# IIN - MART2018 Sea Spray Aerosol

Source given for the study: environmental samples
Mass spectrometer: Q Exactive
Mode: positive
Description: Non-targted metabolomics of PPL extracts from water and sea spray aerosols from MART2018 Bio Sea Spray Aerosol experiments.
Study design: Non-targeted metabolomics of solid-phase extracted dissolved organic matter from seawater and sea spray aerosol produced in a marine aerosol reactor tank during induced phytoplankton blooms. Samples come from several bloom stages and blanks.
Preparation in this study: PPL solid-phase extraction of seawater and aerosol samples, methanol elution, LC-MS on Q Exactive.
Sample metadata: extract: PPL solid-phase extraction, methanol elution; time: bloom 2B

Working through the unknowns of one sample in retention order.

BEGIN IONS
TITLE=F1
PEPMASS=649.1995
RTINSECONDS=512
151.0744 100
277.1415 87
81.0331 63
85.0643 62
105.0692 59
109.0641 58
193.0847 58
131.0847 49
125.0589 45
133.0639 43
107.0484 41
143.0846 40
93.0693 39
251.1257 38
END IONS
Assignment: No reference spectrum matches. Candidate ion formulas, none certain: C20H41O23+ (score 0.25, explains 100%); C31H38O13P+ (score 0.18, explains 100%); C36H34NaO10+ (score 0.09, explains 100%). Fragments with one fitting formula: 151.0744 C9H11O2+, 143.0846 C11H11+, 131.0847 C10H11+, 125.0589 C7H9O2+, 109.0641 C7H9O+, 107.0484 C7H7O+, 105.0692 C8H9+, 93.0693 C7H9+, 85.0643 C5H9O+, 81.0331 C5H5O+.

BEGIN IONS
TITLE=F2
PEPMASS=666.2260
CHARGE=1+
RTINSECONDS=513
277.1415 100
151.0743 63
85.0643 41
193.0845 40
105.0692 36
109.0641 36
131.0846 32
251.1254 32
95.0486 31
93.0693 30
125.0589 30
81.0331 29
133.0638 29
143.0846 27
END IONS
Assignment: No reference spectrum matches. Candidate ion formulas, none certain: C31H41NO13P+ (score 0.15, explains 100%); C20H44NO23+ (score 0.10, explains 100%). Fragments with one fitting formula: 151.0743 C9H11O2+, 143.0846 C11H11+, 131.0846 C10H11+, 125.0589 C7H9O2+, 109.0641 C7H9O+, 105.0692 C8H9+, 95.0486 C6H7O+, 93.0693 C7H9+, 85.0643 C5H9O+, 81.0331 C5H5O+.

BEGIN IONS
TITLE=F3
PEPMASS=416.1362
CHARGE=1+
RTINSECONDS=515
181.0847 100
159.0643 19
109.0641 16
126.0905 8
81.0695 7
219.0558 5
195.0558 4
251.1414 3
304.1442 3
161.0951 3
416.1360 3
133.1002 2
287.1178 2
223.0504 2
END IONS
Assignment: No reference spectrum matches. Candidate ion formulas, none certain: C20H28Cl2NO4+ (score 0.12, explains 100%). Fragments with one fitting formula: 159.0643 C7H11O4+, 126.0905 C7H12NO+, 109.0641 C7H9O+, 81.0695 C6H9+.

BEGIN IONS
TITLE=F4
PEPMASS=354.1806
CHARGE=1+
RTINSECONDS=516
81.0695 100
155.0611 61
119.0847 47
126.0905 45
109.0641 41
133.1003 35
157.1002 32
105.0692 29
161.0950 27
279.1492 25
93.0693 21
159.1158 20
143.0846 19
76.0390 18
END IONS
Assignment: Ion formula probably C19H29ClNO3+.
Annotated peaks: 279.1492 C17H24ClO+; 161.0950 C11H13O+; 159.1158 C12H15+; 157.1002 C12H13+; 155.0611 C9H12Cl+; 143.0846 C11H11+; 133.1003 C10H13+; 126.0905 C7H12NO+; 119.0847 C9H11+; 109.0641 C7H9O+; 105.0692 C8H9+; 93.0693 C7H9+; 81.0695 C6H9+; 76.0390 C2H6NO2+

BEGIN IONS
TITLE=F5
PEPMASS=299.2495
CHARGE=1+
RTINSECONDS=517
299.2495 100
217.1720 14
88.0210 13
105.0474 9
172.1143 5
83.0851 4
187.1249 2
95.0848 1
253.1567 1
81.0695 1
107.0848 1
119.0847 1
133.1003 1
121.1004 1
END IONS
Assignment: Ion formula probably C17H35N2S+.
Annotated peaks: 299.2495 precursor; 217.1720 C11H25N2S+; 187.1249 C9H19N2S+; 172.1143 C9H18NS+; 133.1003 C10H13+; 121.1004 C9H13+; 119.0847 C9H11+; 107.0848 C8H11+; 105.0474 C3H9N2S+; 95.0848 C7H11+; 88.0210 C3H6NS+; 83.0851 C6H11+; 81.0695 C6H9+

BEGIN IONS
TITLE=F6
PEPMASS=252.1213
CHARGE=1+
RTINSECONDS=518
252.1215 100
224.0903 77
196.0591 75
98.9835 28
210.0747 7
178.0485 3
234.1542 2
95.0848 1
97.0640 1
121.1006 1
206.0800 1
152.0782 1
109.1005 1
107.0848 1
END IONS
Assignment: [M+H]+ of C13H17NO4, probably CCOC(=O)c1cc(C(=O)OCC)c(C)nc1C. Likely class: Pyridines and derivatives.
Structure candidates for C13H17NO4 [M+H]+, most likely first: CCOC(=O)c1cc(C(=O)OCC)c(C)nc1C (72%); diethyl 2-ethylpyridine-3,5-dicarboxylate, CCOC(=O)c1cnc(CC)c(C(=O)OCC)c1 (8%); other (20%)
Annotated peaks: 252.1215 precursor; 224.0903 C11H14NO4+; 210.0747 C10H12NO4+; 196.0591 C9H10NO4+; 178.0485 C9H8NO3+

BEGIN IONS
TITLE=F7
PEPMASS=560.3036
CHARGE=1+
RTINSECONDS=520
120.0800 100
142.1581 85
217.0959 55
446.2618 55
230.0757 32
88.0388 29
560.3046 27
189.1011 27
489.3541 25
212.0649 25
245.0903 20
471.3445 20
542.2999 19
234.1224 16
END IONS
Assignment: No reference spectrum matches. No formula scored well. Fragments with one fitting formula: 142.1581 C9H20N+, 120.0800 C8H10N+, 88.0388 C3H6NO2+.

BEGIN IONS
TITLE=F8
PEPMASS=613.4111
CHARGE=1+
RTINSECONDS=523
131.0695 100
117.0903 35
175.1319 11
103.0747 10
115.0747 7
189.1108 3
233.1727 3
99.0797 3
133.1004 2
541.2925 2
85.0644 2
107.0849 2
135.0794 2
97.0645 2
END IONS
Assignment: Ion formula probably C30H61O12+.
Annotated peaks: 175.1319 C9H19O3+; 131.0695 C6H11O3+; 117.0903 C6H13O2+; 115.0747 C6H11O2+; 103.0747 C5H11O2+
